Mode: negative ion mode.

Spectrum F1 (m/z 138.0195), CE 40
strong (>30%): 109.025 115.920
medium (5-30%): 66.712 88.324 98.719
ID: Ion C6H4NO3-, likely [M-H]- of C6H5NO3; structure open. Some main peaks are unassigned, so the spectrum may be mixed. Retention time: 1222 s.

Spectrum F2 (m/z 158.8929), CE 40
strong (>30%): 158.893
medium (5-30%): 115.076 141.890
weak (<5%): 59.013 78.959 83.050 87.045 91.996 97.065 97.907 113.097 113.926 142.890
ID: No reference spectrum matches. Formula: undetermined. The spectrum may be mixed. Retention time: 1220 s.

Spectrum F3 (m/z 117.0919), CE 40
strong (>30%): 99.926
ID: Ion formula probably C6H13O2-. The spectrum may be mixed. Retention time: 1223 s.

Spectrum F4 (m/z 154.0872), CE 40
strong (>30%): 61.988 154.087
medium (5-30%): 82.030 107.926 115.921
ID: Ion formula probably C8H12NO2-. This scan alone may not settle the call. Retention time: 1218 s.

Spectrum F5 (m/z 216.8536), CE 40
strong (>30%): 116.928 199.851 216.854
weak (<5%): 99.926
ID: Likely inorganic or metal-containing ion. Estimated probability 0.80. Retention time: 1218 s.

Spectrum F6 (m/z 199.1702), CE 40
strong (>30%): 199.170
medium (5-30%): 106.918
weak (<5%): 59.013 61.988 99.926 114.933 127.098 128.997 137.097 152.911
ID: Ion formula C12H23O2-; adduct and structure open. Retention time: 1218 s.

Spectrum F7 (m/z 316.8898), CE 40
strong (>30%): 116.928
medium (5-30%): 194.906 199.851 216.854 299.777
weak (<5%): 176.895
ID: Likely inorganic or metal-containing ion. Estimated probability 0.80. The spectrum may be mixed. Retention time: 1222 s.

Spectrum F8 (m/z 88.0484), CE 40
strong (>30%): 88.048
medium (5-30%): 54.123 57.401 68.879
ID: Ion formula probably C4H7O2-. The selected precursor is its M+1 isotope peak. The spectrum may be mixed. Retention time: 1222 s.

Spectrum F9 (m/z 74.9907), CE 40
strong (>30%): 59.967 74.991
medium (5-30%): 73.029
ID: Ion C2H3OS-, likely [M-H]- of C2H4OS; structure open. Estimated probability 0.88. The spectrum may be mixed. Retention time: 1222 s.
Structure candidates for C2H4OS [M-H]-, most likely first: Thioacetic acid, CC(=O)S: 0.55; something else: 0.45

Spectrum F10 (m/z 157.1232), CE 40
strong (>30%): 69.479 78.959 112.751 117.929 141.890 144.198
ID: Ion formula C9H17O2-; adduct and structure open. Some main peaks are unassigned, so the spectrum may be mixed. Retention time: 1223 s.

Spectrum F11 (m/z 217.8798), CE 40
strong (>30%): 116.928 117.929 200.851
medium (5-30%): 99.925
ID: Likely inorganic or metal-containing ion. Estimated probability 0.80. The spectrum may be mixed. Retention time: 1223 s.

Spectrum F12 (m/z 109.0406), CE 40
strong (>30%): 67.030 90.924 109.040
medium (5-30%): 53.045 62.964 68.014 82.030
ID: Ion C5H5N2O-, likely [M-H]- of C5H6N2O; structure open. Retention time: 1219 s.

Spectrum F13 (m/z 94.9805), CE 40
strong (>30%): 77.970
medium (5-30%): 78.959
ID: Ion formula probably CH3O3S-. This spectrum alone may not be enough to confirm it. Some main peaks are unassigned, so the spectrum may be mixed. Retention time: 1220 s.

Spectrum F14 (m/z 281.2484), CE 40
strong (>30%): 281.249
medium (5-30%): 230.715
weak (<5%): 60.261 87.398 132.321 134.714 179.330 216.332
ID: Ion formula probably C18H33O2-. This scan alone may not settle the call. Retention time: 1223 s.

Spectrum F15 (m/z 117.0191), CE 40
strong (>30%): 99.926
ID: Ion formula C4H5O4-; adduct and structure open. The spectrum may be mixed. Retention time: 1223 s.

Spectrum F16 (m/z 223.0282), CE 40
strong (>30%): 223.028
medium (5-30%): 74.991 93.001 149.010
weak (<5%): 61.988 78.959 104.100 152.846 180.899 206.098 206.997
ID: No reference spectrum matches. Tentative formulas, best first: C7H11O6S- (52% of fragment height). Retention time: 1223 s.

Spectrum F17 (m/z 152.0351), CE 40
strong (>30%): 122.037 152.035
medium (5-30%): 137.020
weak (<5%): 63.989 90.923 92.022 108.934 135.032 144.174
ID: Ion C7H6NO3-, likely [M-H]- of C7H7NO3; structure open. Retention time: 1222 s.

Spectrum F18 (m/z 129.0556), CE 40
strong (>30%): 58.993 59.014 [C2H3O2- (loss of C4H6O)] 68.996 85.029 [C4H5O2- (loss of C2H4O)] 85.066 [C5H9O- (loss of CO2)] 111.045 [C6H7O2- (loss of H2O)] 113.981 129.056 [C6H9O3- (precursor)]
ID: Ion formula probably C6H9O3-. Estimated probability 0.77. The spectrum may be mixed. Retention time: 1223 s.

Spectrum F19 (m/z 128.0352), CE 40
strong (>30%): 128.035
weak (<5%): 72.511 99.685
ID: Ion formula C5H6NO3-; adduct and structure open. This scan alone may not settle the call. Retention time: 1219 s.

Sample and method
MS platform: Thermo Q Exactive HF-X Orbitrap
Study design: Untargeted metabolomics of mouse cortex and hippocampus compares normal daily sleep, rebound sleep after gentle sleep deprivation, and sickness sleep after LPS injection. All samples were collected at the same time of day to remove circadian effects.
Run type: pooled QC
Method: data-dependent MS/MS, negative mode
Sample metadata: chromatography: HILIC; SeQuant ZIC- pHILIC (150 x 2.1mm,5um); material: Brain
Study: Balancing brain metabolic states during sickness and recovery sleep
